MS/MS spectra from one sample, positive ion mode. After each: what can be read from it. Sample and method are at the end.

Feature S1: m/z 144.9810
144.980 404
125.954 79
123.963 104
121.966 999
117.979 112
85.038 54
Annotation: Reads as inorganic or metal-containing ion. This scan alone may not settle the call. Confidence 0.58. RT = 8.9 min

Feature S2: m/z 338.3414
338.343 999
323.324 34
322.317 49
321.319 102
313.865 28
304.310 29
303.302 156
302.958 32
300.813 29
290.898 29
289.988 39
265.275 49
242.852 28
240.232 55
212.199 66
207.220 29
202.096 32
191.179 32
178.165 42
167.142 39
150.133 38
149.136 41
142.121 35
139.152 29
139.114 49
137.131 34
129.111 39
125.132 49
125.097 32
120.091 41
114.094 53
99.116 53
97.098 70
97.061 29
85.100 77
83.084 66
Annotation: Mass differences fit H2O + NH3 to 303.302. Assigned ions: 303.302 C22H39+, 240.232 C15H30NO+, 212.199 C13H26NO+, 85.100 C6H13+. Likely formula C22H43NO ([M+H]+, ion C22H44NO+). RT = 9.3 min

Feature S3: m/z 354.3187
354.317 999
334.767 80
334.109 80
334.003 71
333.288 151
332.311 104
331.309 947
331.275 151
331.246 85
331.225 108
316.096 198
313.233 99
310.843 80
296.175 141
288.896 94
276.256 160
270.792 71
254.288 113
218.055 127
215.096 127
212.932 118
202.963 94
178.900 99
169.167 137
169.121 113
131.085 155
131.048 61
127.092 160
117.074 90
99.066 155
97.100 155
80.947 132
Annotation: Fragments with one fitting formula: 99.066 C3H7N4+, 97.100 C7H13+. RT = 8.4 min

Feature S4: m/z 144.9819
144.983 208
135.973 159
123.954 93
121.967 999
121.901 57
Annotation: Ion formula probably C2H7ClO3P+. Some main peaks are unassigned, so the spectrum may be mixed. RT = 9.3 min

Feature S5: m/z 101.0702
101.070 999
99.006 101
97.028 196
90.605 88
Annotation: Ion formula probably C4H9N2O+. This scan alone may not settle the call. RT = 8.6 min

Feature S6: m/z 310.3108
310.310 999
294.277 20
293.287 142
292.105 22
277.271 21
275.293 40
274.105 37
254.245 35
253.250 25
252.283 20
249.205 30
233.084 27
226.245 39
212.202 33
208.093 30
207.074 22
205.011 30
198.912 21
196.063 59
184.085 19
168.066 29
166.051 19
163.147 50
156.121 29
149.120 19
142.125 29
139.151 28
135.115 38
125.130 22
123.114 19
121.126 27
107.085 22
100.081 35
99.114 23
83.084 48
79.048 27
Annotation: Fragment formulas: 163.147 C12H19+, 83.084 C6H11+. Ion formula probably C20H40NO+. RT = 8.1 min

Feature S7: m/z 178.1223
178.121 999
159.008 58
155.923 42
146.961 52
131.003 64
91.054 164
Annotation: Composition C11H16NO+; not identified further. RT = 8.2 min

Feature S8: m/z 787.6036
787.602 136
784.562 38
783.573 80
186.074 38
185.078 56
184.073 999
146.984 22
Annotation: Ion formula probably C44H85NO8P+. The selected precursor is its M+1 isotope peak. Confidence 0.89. RT = 9.0 min

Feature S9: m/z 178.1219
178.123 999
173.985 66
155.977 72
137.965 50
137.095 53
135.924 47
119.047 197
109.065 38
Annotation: Ion formula probably C11H16NO+. This scan alone may not settle the call. RT = 9.3 min

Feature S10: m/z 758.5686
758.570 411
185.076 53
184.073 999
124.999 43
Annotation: Tentatively the lipid PC 34:2 (C42H80NO8P, [M+H]+). Confidence 0.54. RT = 9.3 min

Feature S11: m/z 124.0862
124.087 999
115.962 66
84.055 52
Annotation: Composition C6H10N3+; not identified further. This scan alone may not settle the call. RT = 8.2 min

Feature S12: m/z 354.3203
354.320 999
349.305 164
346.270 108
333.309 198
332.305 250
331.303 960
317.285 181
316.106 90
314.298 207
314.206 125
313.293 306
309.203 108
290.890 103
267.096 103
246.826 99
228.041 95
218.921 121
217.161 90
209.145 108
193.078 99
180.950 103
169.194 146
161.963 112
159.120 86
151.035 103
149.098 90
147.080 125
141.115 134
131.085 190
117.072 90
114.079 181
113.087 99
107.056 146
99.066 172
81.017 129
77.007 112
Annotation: Fragments with one fitting formula: 169.194 C12H25+, 99.066 C3H7N4+. RT = 8.9 min

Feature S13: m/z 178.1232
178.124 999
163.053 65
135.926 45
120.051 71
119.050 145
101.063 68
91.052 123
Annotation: Mass differences fit C3H9N to 119.050. Composition C11H16NO+; not identified further. RT = 8.7 min

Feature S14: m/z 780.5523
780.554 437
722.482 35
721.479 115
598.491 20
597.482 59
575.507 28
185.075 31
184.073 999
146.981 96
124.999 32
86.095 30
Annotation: Mass differences fit C3H9N to 721.479. Peaks explained: 721.479 C39H71NaO8P+, 146.981 C2H5NaO4P+. Ion formula probably C42H80NNaO8P+. Confidence 0.62. RT = 9.3 min

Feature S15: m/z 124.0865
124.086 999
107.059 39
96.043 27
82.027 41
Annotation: Mass differences fit NH3 to 107.059. Likely formula C6H9N3 ([M+H]+, ion C6H10N3+). RT = 8.7 min

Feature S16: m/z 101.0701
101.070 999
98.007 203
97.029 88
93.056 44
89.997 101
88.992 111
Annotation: Ion formula probably C4H9N2O+. This scan alone may not settle the call. RT = 8.5 min

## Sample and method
Sample origin: Mus musculus
Acquired on: Bruker impact HD (Q-TOF)
Preparation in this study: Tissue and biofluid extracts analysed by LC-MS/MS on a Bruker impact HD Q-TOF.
Time: embryonic day 17.5
Project: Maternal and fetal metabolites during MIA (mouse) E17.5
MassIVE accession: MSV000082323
